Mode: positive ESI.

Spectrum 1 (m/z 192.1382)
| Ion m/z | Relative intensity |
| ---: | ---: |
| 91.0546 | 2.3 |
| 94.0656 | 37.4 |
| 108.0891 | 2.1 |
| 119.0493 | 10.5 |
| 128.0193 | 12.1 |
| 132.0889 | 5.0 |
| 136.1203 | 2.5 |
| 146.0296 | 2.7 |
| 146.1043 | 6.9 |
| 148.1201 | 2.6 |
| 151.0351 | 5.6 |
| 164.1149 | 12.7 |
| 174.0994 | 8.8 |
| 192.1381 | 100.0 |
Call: C12H18NO+; most likely C12H17NO as [M+H]+. No structure assigned. RT = 511 s

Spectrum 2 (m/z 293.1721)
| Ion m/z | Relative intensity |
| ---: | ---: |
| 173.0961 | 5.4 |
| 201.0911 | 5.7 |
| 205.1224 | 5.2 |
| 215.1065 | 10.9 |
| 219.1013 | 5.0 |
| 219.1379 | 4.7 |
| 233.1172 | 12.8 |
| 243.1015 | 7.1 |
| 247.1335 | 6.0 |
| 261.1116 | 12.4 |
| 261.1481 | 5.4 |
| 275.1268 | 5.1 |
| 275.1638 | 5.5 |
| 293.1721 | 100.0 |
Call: Composition C15H26NaO4+; not identified further. Another ion of the same compound would help confirm this. RT = 490 s

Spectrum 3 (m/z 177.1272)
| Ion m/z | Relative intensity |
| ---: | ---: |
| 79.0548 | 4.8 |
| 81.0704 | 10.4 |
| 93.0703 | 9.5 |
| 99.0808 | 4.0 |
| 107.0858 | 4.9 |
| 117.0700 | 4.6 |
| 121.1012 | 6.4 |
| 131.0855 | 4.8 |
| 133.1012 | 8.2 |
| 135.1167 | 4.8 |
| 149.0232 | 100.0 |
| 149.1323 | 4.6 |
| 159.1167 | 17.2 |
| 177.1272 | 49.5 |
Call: Best ion formula, uncertain: C12H17O+. Possibly formed in the source. Some main peaks are unassigned, so the spectrum may be mixed. RT = 518 s

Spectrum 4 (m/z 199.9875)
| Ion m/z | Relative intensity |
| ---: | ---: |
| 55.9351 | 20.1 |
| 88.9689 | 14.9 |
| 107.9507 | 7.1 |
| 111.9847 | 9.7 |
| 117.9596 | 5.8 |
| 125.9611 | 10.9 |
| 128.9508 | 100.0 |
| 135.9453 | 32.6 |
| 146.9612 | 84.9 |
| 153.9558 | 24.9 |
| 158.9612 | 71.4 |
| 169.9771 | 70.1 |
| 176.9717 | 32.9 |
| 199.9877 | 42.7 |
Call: Reads as inorganic or metal-containing ion. Confidence 0.80. RT = 515 s

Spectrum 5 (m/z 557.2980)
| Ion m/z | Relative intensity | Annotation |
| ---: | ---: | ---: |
| 57.0706 | 20.6 | C4H9+ |
| 67.0549 | 6.1 | C5H7+ |
| 71.0862 | 20.5 | C5H11+ |
| 81.0704 | 13.5 | C6H9+ |
| 83.0861 | 11.8 | C6H11+ |
| 85.1017 | 16.4 | C6H13+ |
| 95.0860 | 22.1 | C7H11+ |
| 97.1015 | 8.6 | C7H13+ |
| 109.1015 | 14.7 | C8H13+ |
| 123.1169 | 6.1 | C9H15+ |
| 216.0821 | 27.6 |  |
| 239.2367 | 35.0 | C16H31O+ |
| 257.2477 | 6.3 | C16H33O2+ |
| 313.2733 | 100.0 |  |
Call: Composition C25H49O11S+; not identified further. Likely class: Glycerolipids. Confidence 0.96. RT = 497 s

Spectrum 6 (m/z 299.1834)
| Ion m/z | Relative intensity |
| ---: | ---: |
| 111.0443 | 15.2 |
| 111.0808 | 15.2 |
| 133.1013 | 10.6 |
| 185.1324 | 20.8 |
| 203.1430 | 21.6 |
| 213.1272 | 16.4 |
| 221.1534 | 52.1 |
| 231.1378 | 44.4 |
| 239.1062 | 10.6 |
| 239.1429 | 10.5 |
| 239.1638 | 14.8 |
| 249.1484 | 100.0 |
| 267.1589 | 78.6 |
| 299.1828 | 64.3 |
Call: Neutral losses: CH4O to 267.1589, C2H4O2 to 239.1638. Low-mass fragments fit 133.1013 C10H13+. RT = 496 s

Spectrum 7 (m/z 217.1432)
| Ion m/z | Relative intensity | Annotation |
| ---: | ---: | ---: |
| 55.0550 | 9.1 | C4H7+ |
| 67.0549 | 5.2 | C5H7+ |
| 83.0861 | 18.8 | C6H11+ |
| 93.0704 | 7.7 | C7H9+ |
| 97.1016 | 64.7 | C7H13+ |
| 107.0859 | 25.3 | C8H11+ |
| 125.0962 | 100.0 | C8H13O+ (C3H8O3 lost) |
| 135.0805 | 21.5 | C9H11O+ (C2H10O3 lost) |
| 149.1325 | 8.0 |  |
| 153.0909 | 19.3 | C9H13O2+ (C2H8O2 lost) |
| 157.1224 | 12.1 | C9H17O2+ from *CCCCCCCC(=O)OC |
| 171.1017 | 5.7 | C9H15O3+ (C2H6O lost) |
| 185.1168 | 5.1 | C10H17O3+ (CH4O lost) |
| 203.1277 | 83.8 | C10H19O4+ (CH2 lost) |
Call: [M+H]+ of C11H20O4, probably Dimethyl azelate, COC(=O)CCCCCCCC(=O)OC. Likely class: Fatty Acyls. Confidence 0.71. RT = 521 s.
Chance of each structure for C11H20O4 [M+H]+: Dimethyl azelate, COC(=O)CCCCCCCC(=O)OC (71%); 10-Methoxy-10-oxodecanoic acid, COC(=O)CCCCCCCCC(=O)O (4%); something else (25%)

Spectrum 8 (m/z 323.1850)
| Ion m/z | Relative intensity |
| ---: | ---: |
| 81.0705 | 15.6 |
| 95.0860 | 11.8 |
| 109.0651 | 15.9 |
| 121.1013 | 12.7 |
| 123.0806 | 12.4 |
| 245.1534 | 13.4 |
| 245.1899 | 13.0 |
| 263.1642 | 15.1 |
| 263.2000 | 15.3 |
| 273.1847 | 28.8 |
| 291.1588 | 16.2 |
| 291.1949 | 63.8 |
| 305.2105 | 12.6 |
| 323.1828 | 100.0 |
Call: Neutral losses: CH4O to 291.1588, C2H4O2 to 263.1642. Low-mass fragments fit 123.0806 C8H11O+, 121.1013 C9H13+, 109.0651 C7H9O+, 95.0860 C7H11+, 81.0705 C6H9+. RT = 524 s

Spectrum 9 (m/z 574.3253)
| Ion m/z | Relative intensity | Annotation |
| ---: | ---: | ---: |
| 57.0706 | 11.5 | C4H9+ |
| 71.0862 | 11.3 | C5H11+ |
| 81.0704 | 10.0 | C6H9+ |
| 83.0860 | 8.8 | C6H11+ |
| 85.1016 | 5.8 | C6H13+ |
| 95.0859 | 13.5 | C7H11+ |
| 109.1014 | 8.2 | C8H13+ |
| 123.1171 | 4.2 | C9H15+ |
| 239.2367 | 26.0 | C16H31O+ |
| 257.2479 | 5.1 | C16H33O2+ |
| 313.2734 | 100.0 | C19H37O3+ |
| 331.2841 | 23.5 | C19H39O4+ |
Call: A weak lead: SQMG 16:0, C25H48O11S, [M+NH4]+. Confidence 0.58. RT = 500 s

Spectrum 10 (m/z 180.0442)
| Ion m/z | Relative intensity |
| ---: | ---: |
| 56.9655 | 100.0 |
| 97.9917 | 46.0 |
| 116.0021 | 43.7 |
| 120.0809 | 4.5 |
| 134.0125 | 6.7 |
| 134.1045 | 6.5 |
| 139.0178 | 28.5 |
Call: Probably not a sample metabolite as such: calcium adduct ion, CaC6H10N3O+. Confidence 0.90. RT = 507 s

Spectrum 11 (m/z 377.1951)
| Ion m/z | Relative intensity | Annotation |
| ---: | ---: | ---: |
| 215.9916 | 53.3 |  |
| 257.1169 | 19.9 | C16H17O3+ |
| 285.1484 | 23.6 | C18H21O3+ (C3H8O3 lost) |
| 299.1281 | 18.9 | C18H19O4+ (C3H10O2 lost) |
| 299.1638 | 32.2 | C19H23O3+ (C2H6O3 lost) |
| 317.1378 | 23.3 |  |
| 317.1738 | 22.8 |  |
| 327.1588 | 30.7 | C20H23O4+ (CH6O2 lost) |
| 331.1899 | 17.6 |  |
| 345.1327 | 19.7 |  |
| 345.1689 | 35.8 |  |
| 359.1485 | 17.8 |  |
| 359.1841 | 32.8 |  |
| 377.1949 | 100.0 | C21H29O6+ (precursor) |
Call: C21H29O6+; most likely C21H28O6 as [M+H]+. No structure assigned. Confidence 0.88. RT = 486 s

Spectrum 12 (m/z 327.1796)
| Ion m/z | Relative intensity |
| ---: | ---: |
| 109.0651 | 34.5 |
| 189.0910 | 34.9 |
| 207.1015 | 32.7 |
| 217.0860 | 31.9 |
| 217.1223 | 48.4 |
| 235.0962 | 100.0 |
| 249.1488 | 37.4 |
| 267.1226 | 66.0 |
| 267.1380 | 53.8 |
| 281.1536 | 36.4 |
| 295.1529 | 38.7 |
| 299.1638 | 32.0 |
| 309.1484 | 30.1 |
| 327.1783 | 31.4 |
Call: Probably not a sample metabolite as such: calcium adduct ion, CaC11H31N2O6+. Confidence 0.56. RT = 495 s

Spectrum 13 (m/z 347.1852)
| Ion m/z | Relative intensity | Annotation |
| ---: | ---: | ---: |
| 227.1066 | 14.8 | C15H15O2+ |
| 227.1432 | 13.5 | C16H19O+ |
| 241.1221 | 15.9 | C16H17O2+ |
| 269.1167 | 12.4 | C17H17O3+ (C3H10O2 lost) |
| 269.1536 | 19.0 | C18H21O2+ (C2H6O3 lost) |
| 273.1485 | 14.0 | C17H21O3+ (C3H6O2 lost) |
| 287.1276 | 19.3 | C17H19O4+ (C3H8O lost) |
| 287.1636 | 27.2 |  |
| 301.1432 | 14.1 | C18H21O4+ (C2H6O lost) |
| 301.1794 | 13.7 | C19H25O3+ (CH2O2 lost) |
| 315.1589 | 22.7 | C19H23O4+ (CH4O lost) |
| 329.1389 | 12.6 |  |
| 329.1740 | 20.0 |  |
| 347.1843 | 100.0 | C20H27O5+ (precursor) |
Call: Composition C20H27O5+; not identified further. Confidence 1.00. RT = 501 s

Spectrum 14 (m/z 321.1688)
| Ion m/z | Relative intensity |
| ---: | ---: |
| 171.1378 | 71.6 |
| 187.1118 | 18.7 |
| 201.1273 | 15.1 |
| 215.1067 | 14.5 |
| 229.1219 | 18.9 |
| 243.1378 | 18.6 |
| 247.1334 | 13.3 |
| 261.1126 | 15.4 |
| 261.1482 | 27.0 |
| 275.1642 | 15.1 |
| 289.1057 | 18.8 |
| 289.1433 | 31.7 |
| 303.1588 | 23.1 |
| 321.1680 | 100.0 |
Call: Neutral losses: H2O to 303.1588, CH4O to 289.1433, CH2O2 to 275.1642, C2H4O2 to 261.1482. Ranked ion formulas (unconfirmed): C18H25O5+ (score 0.90, explains 73%). If right, neutral C18H24O5, [M+H]+. Assuming C18H25O5+: fragments: 303.1588 C18H23O4+, 289.1433 C17H21O4+, 275.1642 C17H23O3+, 261.1482 C16H21O3+, 261.1126 C15H17O4+, 247.1334 C15H19O3+, 243.1378 C16H19O2+, 229.1219 C15H17O2+, 215.1067 C14H15O2+, 201.1273 C14H17O+, 187.1118 C13H15O+, 171.1378 C10H19O2+. RT = 499 s

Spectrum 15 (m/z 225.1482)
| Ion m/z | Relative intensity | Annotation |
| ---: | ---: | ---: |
| 95.0859 | 12.5 | C7H11+ |
| 100.1124 | 53.7 |  |
| 119.0857 | 13.8 | C9H11+ |
| 123.0806 | 16.3 | C8H11O+ |
| 133.1012 | 14.5 | C10H13+ (C3H8O3 lost) |
| 147.1167 | 27.8 | C11H15+ (C2H6O3 lost) |
| 151.1117 | 44.5 | C10H15O+ (C3H6O2 lost) |
| 161.1324 | 28.6 | C12H17+ (CH2O2 + H2O lost) |
| 165.1273 | 22.6 | C11H17O+ (C2H4O2 lost) |
| 179.1428 | 18.1 | C12H19O+ (CH2O2 lost) |
| 189.1272 | 12.4 | C13H17O+ (2 H2O lost) |
| 193.1222 | 36.2 | C12H17O2+ (CH4O lost) |
| 207.1378 | 100.0 | C13H19O2+ (H2O lost) |
| 225.1483 | 56.5 | C13H21O3+ (precursor) |
Call: C13H21O3+; most likely C13H20O3 as [M+H]+. No structure assigned. Confidence 0.75. RT = 518 s

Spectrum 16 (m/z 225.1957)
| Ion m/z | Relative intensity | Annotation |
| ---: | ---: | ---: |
| 83.0861 | 4.4 | C6H11+ |
| 95.0859 | 3.6 | C7H11+ |
| 100.1125 | 25.7 | C6H14N+ |
| 119.0856 | 3.6 | C9H11+ |
| 133.1012 | 3.3 | C10H13+ (C3H12N2O lost) |
| 147.1168 | 5.7 | C11H15+ (C2H10N2O lost) |
| 151.1118 | 5.9 | C10H15O+ (C3H10N2 lost) |
| 161.1324 | 5.5 | C12H17+ (CH8N2O lost) |
| 165.1273 | 5.7 | C11H17O+ (C2H8N2 lost) |
| 179.1430 | 3.6 | C12H19O+ (CH6N2 lost) |
| 193.1223 | 9.0 |  |
| 207.1380 | 13.4 |  |
| 217.8719 | 4.6 |  |
| 225.1959 | 100.0 | C13H25N2O+ (precursor) |
Call: Likely Dicyclohexylurea, O=C(NC1CCCCC1)NC1CCCCC1 or a close isomer (C13H24N2O, [M+H]+). Confidence 0.81. RT = 522 s.
Chance of each structure for C13H24N2O [M+H]+: Dicyclohexylurea, O=C(NC1CCCCC1)NC1CCCCC1 (44%); something else (56%)

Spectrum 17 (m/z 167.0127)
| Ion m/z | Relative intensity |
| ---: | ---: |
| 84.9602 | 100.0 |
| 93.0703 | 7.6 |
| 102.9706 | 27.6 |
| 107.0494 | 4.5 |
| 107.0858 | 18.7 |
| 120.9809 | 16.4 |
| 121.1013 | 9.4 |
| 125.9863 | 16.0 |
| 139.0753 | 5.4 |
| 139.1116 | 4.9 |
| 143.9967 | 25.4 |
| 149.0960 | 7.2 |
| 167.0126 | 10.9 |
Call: Probably not a sample metabolite as such: calcium adduct ion, CaC5H7N2O2+. Confidence 0.54. RT = 507 s

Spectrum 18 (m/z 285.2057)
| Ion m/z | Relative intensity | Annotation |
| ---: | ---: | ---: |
| 93.0703 | 21.1 | C7H9+ |
| 95.0859 | 24.7 | C7H11+ |
| 107.0858 | 20.3 | C8H11+ |
| 109.1015 | 20.3 | C8H13+ |
| 119.0856 | 24.6 | C9H11+ |
| 137.0960 | 22.4 | C9H13O+ |
| 161.1325 | 23.2 |  |
| 175.1481 | 26.2 | C13H19+ |
| 185.1322 | 29.1 | C14H17+ |
| 203.1431 | 44.2 | C14H19O+ (C2H10O3 lost) |
| 221.1533 | 100.0 | C14H21O2+ (C2H8O2 lost) |
| 221.1898 | 24.8 | C15H25O+ (CH2O2 + H2O lost) |
| 225.1272 | 27.8 |  |
| 253.1797 | 41.1 | C15H25O3+ (CH4O lost) |
Call: C16H29O4+; most likely C16H28O4 as [M+H]+. No structure assigned. Confidence 0.78. RT = 529 s.
Chance of each structure for C16H28O4 [M+H]+: dimethyl tetradec-2-enedioate, COC(=O)C=CCCCCCCCCCCC(=O)OC (8%); something else (92%)

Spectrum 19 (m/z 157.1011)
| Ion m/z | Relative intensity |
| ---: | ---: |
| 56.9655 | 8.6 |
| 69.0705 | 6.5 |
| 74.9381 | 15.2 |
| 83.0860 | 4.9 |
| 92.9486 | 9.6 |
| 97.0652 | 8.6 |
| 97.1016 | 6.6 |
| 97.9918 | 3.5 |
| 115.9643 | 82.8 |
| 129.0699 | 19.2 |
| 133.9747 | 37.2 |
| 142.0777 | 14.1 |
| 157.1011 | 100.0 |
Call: Best ion formula, uncertain: C12H13+. Possibly formed in the source. RT = 504 s

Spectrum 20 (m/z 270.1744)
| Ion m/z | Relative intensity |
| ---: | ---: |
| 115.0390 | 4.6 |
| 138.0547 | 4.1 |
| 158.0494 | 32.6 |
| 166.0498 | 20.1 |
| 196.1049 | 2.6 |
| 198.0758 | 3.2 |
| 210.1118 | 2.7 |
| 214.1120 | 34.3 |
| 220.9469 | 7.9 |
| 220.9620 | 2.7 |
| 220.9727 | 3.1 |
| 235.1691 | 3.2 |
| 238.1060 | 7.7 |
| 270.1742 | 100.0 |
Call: Neutral losses: C4H8 to 214.1120. RT = 519 s

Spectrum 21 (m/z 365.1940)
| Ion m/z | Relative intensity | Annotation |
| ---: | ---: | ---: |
| 121.1013 | 4.6 | C9H13+ |
| 197.2091 | 4.7 |  |
| 203.1066 | 4.5 |  |
| 215.9988 | 23.5 |  |
| 227.1427 | 4.5 | C16H19O+ |
| 245.1173 | 4.4 | C15H17O3+ |
| 245.1537 | 4.7 | C16H21O2+ |
| 255.1378 | 6.2 | C17H19O2+ |
| 287.1641 | 10.4 | C18H23O3+ (H7NaO3 lost) |
| 305.1741 | 7.5 |  |
| 315.1592 | 7.3 |  |
| 333.1697 | 10.7 |  |
| 347.1852 | 9.9 |  |
| 365.1936 | 100.0 | C18H30NaO6+ (precursor) |
Call: Best ion formula, uncertain: C18H30NaO6+. Another ion of the same compound would help confirm this. Confidence 0.56. RT = 532 s

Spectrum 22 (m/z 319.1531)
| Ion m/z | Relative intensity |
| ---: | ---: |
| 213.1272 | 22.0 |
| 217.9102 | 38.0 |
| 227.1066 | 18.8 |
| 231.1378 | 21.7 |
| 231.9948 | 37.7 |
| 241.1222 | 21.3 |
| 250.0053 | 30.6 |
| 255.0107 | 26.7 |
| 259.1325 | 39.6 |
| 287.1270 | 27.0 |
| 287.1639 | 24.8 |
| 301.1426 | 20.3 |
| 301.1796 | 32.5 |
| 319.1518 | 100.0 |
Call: Neutral losses: H2O to 301.1426, CH4O to 287.1270, C2H4O2 to 259.1325. RT = 502 s

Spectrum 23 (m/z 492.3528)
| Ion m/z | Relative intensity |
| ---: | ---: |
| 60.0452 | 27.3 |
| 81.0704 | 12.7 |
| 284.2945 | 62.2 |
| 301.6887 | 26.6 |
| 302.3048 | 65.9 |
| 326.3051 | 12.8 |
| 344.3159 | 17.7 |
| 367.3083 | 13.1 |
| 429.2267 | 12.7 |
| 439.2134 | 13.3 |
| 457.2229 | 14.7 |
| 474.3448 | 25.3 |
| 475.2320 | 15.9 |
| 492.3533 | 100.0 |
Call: Composition C25H50NO8+; not identified further. A better scan would help confirm this. RT = 508 s

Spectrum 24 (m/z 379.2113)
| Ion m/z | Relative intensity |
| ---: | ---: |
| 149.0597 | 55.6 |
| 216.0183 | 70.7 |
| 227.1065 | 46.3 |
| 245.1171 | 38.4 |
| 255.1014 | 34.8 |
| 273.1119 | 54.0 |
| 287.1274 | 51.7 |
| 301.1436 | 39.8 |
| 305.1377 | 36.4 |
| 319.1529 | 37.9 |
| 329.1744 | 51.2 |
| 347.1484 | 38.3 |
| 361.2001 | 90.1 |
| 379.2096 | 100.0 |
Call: Not annotated. RT = 493 s

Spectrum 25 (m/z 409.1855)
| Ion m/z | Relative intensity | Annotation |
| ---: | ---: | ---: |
| 229.1224 | 15.0 | C15H17O2+ |
| 243.1378 | 17.6 | C16H19O2+ |
| 257.1166 | 17.7 |  |
| 271.1335 | 14.7 | C17H19O3+ |
| 299.1273 | 20.8 | C18H19O4+ |
| 317.1382 | 23.9 | C18H21O5+ (C3H8O3 lost) |
| 327.1225 | 15.4 | C19H19O5+ (C2H10O3 lost) |
| 331.1535 | 30.7 |  |
| 345.1334 | 16.6 | C19H21O6+ (C2H8O2 lost) |
| 349.1628 | 22.3 |  |
| 359.1490 | 21.2 | C20H23O6+ (CH6O2 lost) |
| 377.1580 | 22.6 |  |
| 391.1759 | 20.9 | C21H27O7+ (H2O lost) |
| 409.1841 | 100.0 | C21H29O8+ (precursor) |
Call: C21H29O8+; most likely C21H28O8 as [M+H]+. No structure assigned. Confidence 0.91. RT = 484 s

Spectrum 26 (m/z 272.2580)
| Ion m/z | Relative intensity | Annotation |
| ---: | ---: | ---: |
| 57.0706 | 3.3 | C4H9+ |
| 58.0659 | 7.6 | C3H8N+ |
| 71.0862 | 2.3 | C5H11+ |
| 85.1018 | 1.1 | C6H13+ |
| 95.0859 | 1.1 | C7H11+ |
| 104.0710 | 15.7 | C4H10NO2+ |
| 139.0752 | 1.8 |  |
| 195.1380 | 3.0 |  |
| 208.2057 | 1.4 | C14H26N+ (C2H8O2 lost) |
| 217.1301 | 2.9 |  |
| 241.1433 | 2.8 |  |
| 254.2112 | 10.6 |  |
| 255.1589 | 1.2 |  |
| 272.2581 | 100.0 | C16H34NO2+ (precursor) |
Call: C16H34NO2+; most likely C16H33NO2 as [M+H]+. No structure assigned. Confidence 0.78. RT = 509 s.
Chance of each structure for C16H33NO2 [M+H]+: 2-(Dodecyldimethylammonio)acetate, CCCCCCCCCCCC[N+](C)(C)CC(=O)[O-] (42%); something else (58%)

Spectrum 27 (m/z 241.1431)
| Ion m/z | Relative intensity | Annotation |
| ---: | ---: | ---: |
| 67.0549 | 14.3 | C5H7+ |
| 83.0496 | 13.9 | C5H7O+ |
| 109.1014 | 20.2 | C8H13+ |
| 111.0443 | 75.6 | C6H7O2+ |
| 111.0806 | 18.8 | C7H11O+ |
| 135.1167 | 26.8 | C10H15+ |
| 145.1010 | 15.7 | C11H13+ (C2H8O4 lost) |
| 153.1272 | 67.0 | C10H17O+ (C3H4O3 lost) |
| 163.1115 | 70.2 | C11H15O+ (C2H6O3 lost) |
| 173.0959 | 13.9 | C12H13O+ (CH8O3 lost) |
| 181.1221 | 100.0 | C11H17O2+ (C2H4O2 lost) |
| 191.1064 | 82.4 | C12H15O2+ (CH6O2 lost) |
| 209.1170 | 36.1 | C12H17O3+ (CH4O lost) |
| 227.1274 | 97.7 | C12H19O4+ (CH2 lost) |
Call: C13H21O4+; most likely C13H20O4 as [M+H]+. No structure assigned. Confidence 0.72. RT = 512 s.
Chance of each structure for C13H20O4 [M+H]+: methyl 7-(3-hydroxy-5-oxocyclopenten-1-yl)heptanoate, COC(=O)CCCCCCC1=CC(O)CC1=O (9%); methyl 7-(2,5-dioxocyclopentyl)heptanoate, COC(=O)CCCCCCC1C(=O)CCC1=O (9%); methyl 7-(2-methyl-5-oxo-2H-furan-4-yl)heptanoate, COC(=O)CCCCCCC1=CC(C)OC1=O (4%); methyl 7-(4-hydroxy-5-oxocyclopenten-1-yl)heptanoate, COC(=O)CCCCCCC1=CCC(O)C1=O (4%); something else (74%)

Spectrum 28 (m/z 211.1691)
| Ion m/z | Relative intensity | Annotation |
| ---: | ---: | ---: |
| 57.0342 | 100.0 | C3H5O+ |
| 81.0704 | 58.6 | C6H9+ |
| 85.0653 | 32.1 | C5H9O+ |
| 95.0860 | 74.1 | C7H11+ |
| 109.1014 | 41.2 | C8H13+ |
| 119.0857 | 36.5 |  |
| 121.1013 | 81.6 | C9H13+ (C4H10O2 lost) |
| 133.1011 | 56.1 | C10H13+ (C3H10O2 lost) |
| 137.1324 | 36.5 | C10H17+ (C3H6O2 lost) |
| 139.1117 | 50.3 | C9H15O+ (C4H8O lost) |
| 151.1116 | 48.1 | C10H15O+ (C3H8O lost) |
| 175.1480 | 44.5 | C13H19+ (2 H2O lost) |
| 179.1065 | 44.3 |  |
| 211.1689 | 60.8 | C13H23O2+ (precursor) |
Call: C13H23O2+; most likely C13H22O2 as [M+H]+. No structure assigned. Confidence 0.86. RT = 527 s

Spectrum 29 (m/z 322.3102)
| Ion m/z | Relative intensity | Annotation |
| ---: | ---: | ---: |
| 69.0706 | 1.3 | C5H9+ |
| 86.0970 | 14.4 | C5H12N+ |
| 107.0858 | 2.5 | C8H11+ |
| 108.0893 | 1.2 |  |
| 196.2059 | 24.4 | C13H26N+ |
| 210.2212 | 1.8 | C14H28N+ |
| 216.1875 | 10.7 |  |
| 287.1639 | 2.0 |  |
| 290.1377 | 1.5 |  |
| 290.1837 | 3.2 |  |
| 290.2109 | 1.4 |  |
| 304.1614 | 1.2 |  |
| 305.1737 | 2.7 |  |
| 322.3101 | 100.0 | C21H40NO+ (precursor) |
Call: Best ion formula, uncertain: C21H40NO+. A better scan would help confirm this. Confidence 0.81. RT = 490 s

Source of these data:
Species named by the depositors: Synechococcus and Environmental
Acquired on: Q-Exactive HF
Preparation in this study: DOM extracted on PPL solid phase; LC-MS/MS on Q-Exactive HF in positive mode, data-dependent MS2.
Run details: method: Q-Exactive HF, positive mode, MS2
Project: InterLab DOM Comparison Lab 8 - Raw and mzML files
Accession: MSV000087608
